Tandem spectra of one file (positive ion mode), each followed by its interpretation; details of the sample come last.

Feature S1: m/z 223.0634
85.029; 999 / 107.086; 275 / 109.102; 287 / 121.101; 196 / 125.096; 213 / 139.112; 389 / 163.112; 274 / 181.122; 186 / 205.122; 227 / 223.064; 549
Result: Small ions: 125.096 C8H13O+, 107.086 C8H11+, 85.029 C4H5O2+. Elutes at 8.0 min.

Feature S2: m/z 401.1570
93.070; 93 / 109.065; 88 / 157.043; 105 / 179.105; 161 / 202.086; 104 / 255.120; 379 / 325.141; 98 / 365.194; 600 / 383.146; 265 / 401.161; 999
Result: Small ions: 109.065 C7H9O+, 93.070 C7H9+. Elutes at 7.3 min.

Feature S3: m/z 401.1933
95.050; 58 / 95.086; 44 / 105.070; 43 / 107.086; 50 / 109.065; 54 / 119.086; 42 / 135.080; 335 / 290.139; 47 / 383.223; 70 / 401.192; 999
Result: Likely formula C21H30O6 ([M+Na]+, ion C21H30NaO6+). Another ion of the same compound would help confirm this. (p = 0.75). Elutes at 8.6 min.

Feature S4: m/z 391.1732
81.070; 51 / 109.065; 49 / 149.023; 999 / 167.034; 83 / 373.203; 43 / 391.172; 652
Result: Ranked ion formulas (unconfirmed): C21H27O7+ 0.55; C14H32O10P+ 0.27. Top candidate: [M+H]+ of C21H26O7. Small ions: 81.070 C6H9+. Elutes at 6.8 min.

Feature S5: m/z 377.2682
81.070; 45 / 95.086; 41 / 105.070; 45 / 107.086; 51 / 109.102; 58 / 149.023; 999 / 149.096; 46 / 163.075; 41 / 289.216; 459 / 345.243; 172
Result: Likely formula C23H36O4 ([M+H]+, ion C23H37O4+). (p = 0.86). Elutes at 11.4 min.
Possible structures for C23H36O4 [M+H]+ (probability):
CC(=O)OC1CCC2(C)C(CCC3C2CCC2(C)C(OC(C)=O)CCC32)C1 (23%)
other (77%)

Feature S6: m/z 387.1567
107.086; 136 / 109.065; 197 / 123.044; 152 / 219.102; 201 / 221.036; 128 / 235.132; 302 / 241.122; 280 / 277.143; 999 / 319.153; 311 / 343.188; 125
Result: Ranked ion formulas (unconfirmed): C18H28O7P+ 0.38. Small ions: 123.044 C7H7O2+, 109.065 C7H9O+, 107.086 C8H11+. Elutes at 8.6 min.

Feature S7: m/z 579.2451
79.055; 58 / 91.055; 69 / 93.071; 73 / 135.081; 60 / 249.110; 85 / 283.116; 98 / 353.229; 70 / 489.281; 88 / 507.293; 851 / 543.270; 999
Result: Losses from the precursor: HCl to 543.270. Small ions: 135.081 C9H11O+, 93.071 C7H9+, 91.055 C7H7+, 79.055 C6H7+. Elutes at 8.1 min.

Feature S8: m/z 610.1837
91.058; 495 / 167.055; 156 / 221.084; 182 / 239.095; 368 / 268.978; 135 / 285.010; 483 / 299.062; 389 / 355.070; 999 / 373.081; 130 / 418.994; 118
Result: Likely siloxane background ion. (p = 0.95). Elutes at 11.2 min.

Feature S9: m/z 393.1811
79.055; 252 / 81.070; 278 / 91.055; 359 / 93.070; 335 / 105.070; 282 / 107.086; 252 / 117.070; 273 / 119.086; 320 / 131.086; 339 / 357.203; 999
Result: Small ions: 131.086 C10H11+, 119.086 C9H11+, 117.070 C9H9+, 105.070 C8H9+, 93.070 C7H9+, 91.055 C7H7+, 81.070 C6H9+, 79.055 C6H7+. Elutes at 9.8 min.

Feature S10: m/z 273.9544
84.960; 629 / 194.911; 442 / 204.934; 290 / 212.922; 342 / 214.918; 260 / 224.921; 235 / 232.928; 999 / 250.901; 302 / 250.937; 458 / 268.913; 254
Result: Likely inorganic or metal-containing ion. (p = 0.80). Elutes at 13.2 min.

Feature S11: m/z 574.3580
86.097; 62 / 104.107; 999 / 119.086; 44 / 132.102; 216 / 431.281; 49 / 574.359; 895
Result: Tentative composition C30H48N5O6+. The call may need more than this one scan. (p = 0.62). Elutes at 8.1 min.

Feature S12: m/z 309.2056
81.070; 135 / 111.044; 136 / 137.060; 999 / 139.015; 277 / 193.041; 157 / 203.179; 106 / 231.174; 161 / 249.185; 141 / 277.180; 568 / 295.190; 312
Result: Likely formula C18H28O4 ([M+H]+, ion C18H29O4+). (p = 0.78). Elutes at 10.0 min.

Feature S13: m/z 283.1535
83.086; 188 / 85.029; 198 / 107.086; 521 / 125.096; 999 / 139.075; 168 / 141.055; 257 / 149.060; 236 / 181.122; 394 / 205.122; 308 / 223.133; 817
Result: Likely formula C15H22O5 ([M+H]+, ion C15H23O5+). (p = 0.89). Elutes at 8.1 min.

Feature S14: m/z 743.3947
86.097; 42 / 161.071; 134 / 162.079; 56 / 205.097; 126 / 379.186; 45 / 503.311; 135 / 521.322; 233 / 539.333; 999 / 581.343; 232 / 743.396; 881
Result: Ranked ion formulas (unconfirmed): C36H59N2O14+ 0.23. Losses from the precursor: C6H10O5 to 581.343. Elutes at 7.0 min.

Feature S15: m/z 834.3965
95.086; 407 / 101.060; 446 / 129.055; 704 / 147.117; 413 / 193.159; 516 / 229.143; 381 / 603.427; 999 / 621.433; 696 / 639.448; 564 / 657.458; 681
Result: Small ions: 147.117 C11H15+, 129.055 C6H9O3+, 101.060 C5H9O2+, 95.086 C7H11+. Elutes at 8.7 min.

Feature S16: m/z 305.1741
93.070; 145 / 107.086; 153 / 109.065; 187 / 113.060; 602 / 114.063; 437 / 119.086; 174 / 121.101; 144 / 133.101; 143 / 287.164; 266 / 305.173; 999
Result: Losses from the precursor: H2O to 287.164. Small ions: 133.101 C10H13+, 121.101 C9H13+, 119.086 C9H11+, 113.060 C6H9O2+, 109.065 C7H9O+, 107.086 C8H11+, 93.070 C7H9+. Elutes at 8.5 min.

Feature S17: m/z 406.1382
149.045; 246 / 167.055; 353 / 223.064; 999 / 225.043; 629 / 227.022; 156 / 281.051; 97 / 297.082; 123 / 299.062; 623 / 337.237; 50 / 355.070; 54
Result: Likely siloxane background ion. (p = 0.95). Elutes at 10.5 min.

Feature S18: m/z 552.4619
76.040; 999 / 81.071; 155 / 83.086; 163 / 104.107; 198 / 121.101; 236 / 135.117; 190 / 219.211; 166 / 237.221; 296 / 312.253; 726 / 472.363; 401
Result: [M+H]+ of C33H61NO5; a weak lead is CC(C)CCCCCCCC=CCCC(=O)OC(CCCCCCCCCCC(C)C)CC(=O)NCC(=O)O or something close to it. (p = 0.51). Elutes at 11.3 min.
Possible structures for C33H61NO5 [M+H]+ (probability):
CC(C)CCCCCCCC=CCCC(=O)OC(CCCCCCCCCCC(C)C)CC(=O)NCC(=O)O (21%)
2-[8-[(Z)-pentadec-9-enoyl]oxyhexadecanoylamino]acetic acid, CCCCCC=CCCCCCCCC(=O)OC(CCCCCCCC)CCCCCCC(=O)NCC(=O)O (7%)
other (72%)

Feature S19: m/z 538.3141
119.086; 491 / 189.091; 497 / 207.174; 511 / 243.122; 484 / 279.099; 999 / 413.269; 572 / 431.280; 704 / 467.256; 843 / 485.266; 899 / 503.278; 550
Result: Ranked ion formulas (unconfirmed): C25H49NO9P+ 0.51. Top candidate: [M+H]+ of C25H48NO9P. Losses from the precursor: H2O + NH3 to 503.278. Small ions: 119.086 C9H11+. Elutes at 9.3 min.

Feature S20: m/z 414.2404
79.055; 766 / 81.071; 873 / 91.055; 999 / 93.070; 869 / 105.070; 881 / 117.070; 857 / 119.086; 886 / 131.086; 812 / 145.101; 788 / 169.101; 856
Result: Ranked ion formulas (unconfirmed): C21H37NO5P+ 0.22. Small ions: 169.101 C13H13+, 131.086 C10H11+, 119.086 C9H11+, 117.070 C9H9+, 105.070 C8H9+, 93.070 C7H9+, 91.055 C7H7+, 81.071 C6H9+. Elutes at 9.7 min.

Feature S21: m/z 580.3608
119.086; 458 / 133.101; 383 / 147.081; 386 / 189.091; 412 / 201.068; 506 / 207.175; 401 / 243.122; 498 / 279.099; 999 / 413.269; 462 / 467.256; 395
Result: Small ions: 133.101 C10H13+, 119.086 C9H11+. Elutes at 10.5 min.

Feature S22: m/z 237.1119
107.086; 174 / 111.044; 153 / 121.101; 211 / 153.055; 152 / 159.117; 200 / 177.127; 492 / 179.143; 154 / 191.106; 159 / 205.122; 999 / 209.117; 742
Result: Composition C13H17O4+; not identified further. (p = 0.99). Elutes at 9.1 min.

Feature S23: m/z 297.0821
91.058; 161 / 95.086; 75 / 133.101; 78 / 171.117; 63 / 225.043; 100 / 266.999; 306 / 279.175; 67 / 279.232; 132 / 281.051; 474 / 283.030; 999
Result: Small ions: 95.086 C7H11+. Elutes at 10.4 min.

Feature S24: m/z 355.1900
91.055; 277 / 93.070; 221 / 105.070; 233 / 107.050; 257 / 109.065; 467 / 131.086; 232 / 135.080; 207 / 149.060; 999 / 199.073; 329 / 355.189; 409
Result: Tentative composition C22H27O4+. (p = 0.59). Elutes at 10.3 min.

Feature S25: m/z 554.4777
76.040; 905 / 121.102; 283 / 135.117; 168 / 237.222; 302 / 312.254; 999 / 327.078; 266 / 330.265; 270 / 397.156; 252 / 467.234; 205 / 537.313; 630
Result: [M+H]+ of C33H63NO5; a weak lead is CC(C)CCCCCCCCCCCC(=O)OC(CCCCCCCCCCC(C)C)CC(=O)NCC(=O)O or something close to it. Class: Carboxylic acids and derivatives. (p = 0.52). Elutes at 12.2 min.
Possible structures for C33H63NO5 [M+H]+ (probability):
Topostin B-553, CCCCCCCCCCCCCC(CC(=O)NCC(=O)O)OC(=O)CCCCCCCCCCCC(C)C (10%)
CC(C)CCCCCCCCCCCC(=O)OC(CCCCCCCCCCC(C)C)CC(=O)NCC(=O)O (5%)
other (85%)

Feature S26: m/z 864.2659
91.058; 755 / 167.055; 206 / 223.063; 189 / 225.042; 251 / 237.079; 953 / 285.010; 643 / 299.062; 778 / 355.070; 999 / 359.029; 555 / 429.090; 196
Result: Likely siloxane background ion. (p = 0.95). Elutes at 12.2 min.

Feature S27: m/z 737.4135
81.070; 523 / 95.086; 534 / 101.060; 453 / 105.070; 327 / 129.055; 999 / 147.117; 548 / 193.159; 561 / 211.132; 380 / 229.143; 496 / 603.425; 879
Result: Small ions: 147.117 C11H15+, 129.055 C6H9O3+, 105.070 C8H9+, 101.060 C5H9O2+, 95.086 C7H11+, 81.070 C6H9+. Elutes at 8.7 min.

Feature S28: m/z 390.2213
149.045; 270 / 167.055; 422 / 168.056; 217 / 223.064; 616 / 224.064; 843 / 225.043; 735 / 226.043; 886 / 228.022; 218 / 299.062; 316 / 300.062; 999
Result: Small ions: 168.056 C10H6N3+, 149.045 C5H9O5+. Elutes at 10.5 min.

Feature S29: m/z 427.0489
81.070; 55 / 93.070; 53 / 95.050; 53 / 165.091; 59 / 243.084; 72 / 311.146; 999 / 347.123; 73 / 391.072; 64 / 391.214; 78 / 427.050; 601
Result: Small ions: 95.050 C6H7O+, 93.070 C7H9+, 81.070 C6H9+. Elutes at 7.2 min.

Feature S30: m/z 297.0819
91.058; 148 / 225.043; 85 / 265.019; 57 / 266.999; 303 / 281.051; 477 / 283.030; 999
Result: Probably not a sample metabolite as such: iron adduct ion, FeC10H25O4S+. (p = 0.68). Elutes at 10.8 min.

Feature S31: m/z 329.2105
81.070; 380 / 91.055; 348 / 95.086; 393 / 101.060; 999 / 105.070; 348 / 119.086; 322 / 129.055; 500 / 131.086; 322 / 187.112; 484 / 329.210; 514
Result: A weak lead: FA 20:7;O methyl ester, C21H28O3, [M+H]+. (p = 0.53). Elutes at 10.8 min.

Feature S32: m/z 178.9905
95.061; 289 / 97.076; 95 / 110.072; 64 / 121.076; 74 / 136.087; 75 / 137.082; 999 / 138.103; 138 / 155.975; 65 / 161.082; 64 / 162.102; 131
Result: Unassigned. Elutes at 12.8 min.

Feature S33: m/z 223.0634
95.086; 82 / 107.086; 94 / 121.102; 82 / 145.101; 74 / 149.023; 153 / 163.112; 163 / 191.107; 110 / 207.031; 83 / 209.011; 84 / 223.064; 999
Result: Small ions: 107.086 C8H11+, 95.086 C7H11+. Elutes at 10.5 min.

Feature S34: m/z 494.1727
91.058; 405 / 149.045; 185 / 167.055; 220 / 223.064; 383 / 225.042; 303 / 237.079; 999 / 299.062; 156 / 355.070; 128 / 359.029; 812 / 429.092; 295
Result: Likely siloxane background ion. (p = 0.95). Elutes at 11.3 min.

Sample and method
Source given for the study: environmental samples
Instrument: Q Exactive
Material: seawater dissolved organic matter
Extract: PPL solid-phase extraction
Data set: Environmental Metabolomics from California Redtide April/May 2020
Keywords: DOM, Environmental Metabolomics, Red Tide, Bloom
